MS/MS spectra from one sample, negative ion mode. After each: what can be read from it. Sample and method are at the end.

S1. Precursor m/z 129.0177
(56.067,13%)
(57.033,49%) C3H5O-
(67.017,100%) C4H3O-
(102.346,15%)
ID: Tentative composition C5H5O4-. Confidence 0.59. Retention time: 5.6 min. Collision energy 30.

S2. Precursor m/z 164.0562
(52.901,3%)
(55.955,3%)
(121.050,6%) C5H5N4-
(147.030,4%)
(149.033,5%)
(164.056,100%) precursor
ID: C6H6N5O-; most likely C6H7N5O as [M-H]-. No structure assigned. Confidence 0.89. Retention time: 5.6 min. Collision energy 30.
Ranked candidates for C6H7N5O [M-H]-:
  7-MeG, Cn1cnc2nc(N)nc(O)c21: 9%
  Cn1c(O)nc(N)c2ncnc1-2 (in silico): 6%
  6-amino-6-methyl-9H-purin-8-one, CC1(N)N=CN=C2NC(=O)N=C21: 6%
  2-amino-7,8-dihydro-3H-pteridin-4-one, Nc1nc2c(c(=O)[nH]1)N=CCN2: 3%
  none of these: 76%

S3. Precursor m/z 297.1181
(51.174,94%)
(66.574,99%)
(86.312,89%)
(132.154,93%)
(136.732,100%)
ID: Tentative composition C11H21O9-. This scan alone may not settle the call. Much of the strong signal is not assigned to this ion. Retention time: 5.7 min. Collision energy 30.

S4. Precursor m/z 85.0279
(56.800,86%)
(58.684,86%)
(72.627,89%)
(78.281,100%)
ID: The ion is C4H5O2-. Possibly formed in the source. Much of the strong signal is not assigned to this ion. Retention time: 5.7 min. Collision energy 30.

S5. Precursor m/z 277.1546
(91.053,6%) C7H7-
(105.093,2%)
(130.086,41%) C6H12NO2-
(141.102,22%) C7H13N2O-
(169.012,2%)
(216.138,2%) C14H18NO-
(277.155,100%) precursor
ID: Tentatively H-Phe-Leu-OH, CC(C)CC(NC(=O)C(N)Cc1ccccc1)C(=O)O or a related isomer (C15H22N2O3, [M-H]-). Likely class: Carboxylic acids and derivatives. Confidence 0.68. Retention time: 5.8 min. Collision energy 30.
Ranked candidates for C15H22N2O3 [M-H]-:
  H-Phe-Leu-OH, CC(C)CC(NC(=O)C(N)Cc1ccccc1)C(=O)O: 18%
  Phenylalanylisoleucine, CCC(C)C(NC(=O)C(N)Cc1ccccc1)C(=O)O: 12%
  none of these: 70%

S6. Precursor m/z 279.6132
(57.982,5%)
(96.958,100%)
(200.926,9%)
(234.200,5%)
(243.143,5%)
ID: Likely inorganic or metal-containing ion. Confidence 0.65. Retention time: 5.8 min. Collision energy 30.

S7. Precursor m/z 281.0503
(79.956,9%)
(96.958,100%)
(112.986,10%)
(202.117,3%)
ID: Likely inorganic or metal-containing ion. Confidence 0.80. The spectrum may be mixed. Retention time: 5.8 min. Collision energy 30.

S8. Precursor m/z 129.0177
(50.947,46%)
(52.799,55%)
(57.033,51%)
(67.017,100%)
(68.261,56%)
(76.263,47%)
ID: Tentative composition C5H5O4-. Much of the strong signal is not assigned to this ion. Retention time: 5.8 min. Collision energy 30.

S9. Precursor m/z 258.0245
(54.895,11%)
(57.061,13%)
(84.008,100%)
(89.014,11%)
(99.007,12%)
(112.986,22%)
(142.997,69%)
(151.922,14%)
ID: Formula candidates: C9H8NO8-, score 0.85. If right, neutral C9H9NO8, [M-H]-. Assuming C9H8NO8-: main product ions: 142.997 C5H3O5-, 112.986 C4HO4-, 99.007 C4H3O3-, 84.008 C3H2NO2-. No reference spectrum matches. Retention time: 5.8 min. Collision energy 30.

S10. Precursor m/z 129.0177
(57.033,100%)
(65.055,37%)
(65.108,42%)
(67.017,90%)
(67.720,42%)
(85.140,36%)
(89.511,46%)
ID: Tentative composition C5H5O4-. Much of the strong signal is not assigned to this ion. Retention time: 5.9 min. Collision energy 30.

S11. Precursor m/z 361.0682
(100.128,10%)
(119.049,14%) C8H7O-
(163.039,100%) C9H7O3-
(196.017,11%)
(289.739,10%)
(316.183,11%)
ID: Tentatively Coumaroyl Hexoside, O=C(C=Cc1ccc(O)cc1)OC1OC(CO)C(O)C(O)C1O or a related isomer (C15H18O8, [M+Cl]-). Confidence 0.52. Retention time: 5.9 min. Collision energy 30.
Ranked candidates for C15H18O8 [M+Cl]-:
  Coumaroyl Hexoside, O=C(C=Cc1ccc(O)cc1)OC1OC(CO)C(O)C(O)C1O: 52%
  none of these: 48%

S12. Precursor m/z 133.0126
(71.012,100%) C3H3O2-
(115.002,99%) C4H3O4-
ID: The ion is C4H5O5-. Confidence 0.92. The spectrum may be mixed. Retention time: 5.9 min. Collision energy 30.

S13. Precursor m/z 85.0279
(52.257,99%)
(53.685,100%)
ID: Tentative composition C4H5O2-. Possibly formed in the source. Much of the strong signal is not assigned to this ion. Retention time: 5.9 min. Collision energy 30.

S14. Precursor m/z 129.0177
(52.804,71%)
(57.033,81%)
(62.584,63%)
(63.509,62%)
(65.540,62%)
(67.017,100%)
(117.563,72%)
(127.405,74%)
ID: The ion is C5H5O4-. Much of the strong signal is not assigned to this ion. Retention time: 5.9 min. Collision energy 30.

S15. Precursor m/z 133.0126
(71.012,53%) C3H3O2-
(115.002,100%) C4H3O4-
ID: The ion is C4H5O5-. Confidence 0.92. The spectrum may be mixed. Retention time: 5.9 min. Collision energy 30.

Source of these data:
Sample origin: Homo sapiens
MS platform: Thermo Q Exactive Plus Orbitrap
Preparation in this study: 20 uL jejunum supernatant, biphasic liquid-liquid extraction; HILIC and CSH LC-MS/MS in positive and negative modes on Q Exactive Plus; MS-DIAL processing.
Sample metadata: time: time point 6; method: HILIC, negative mode; material: jejunum lumen supernatant; factor: Time point 6
Project: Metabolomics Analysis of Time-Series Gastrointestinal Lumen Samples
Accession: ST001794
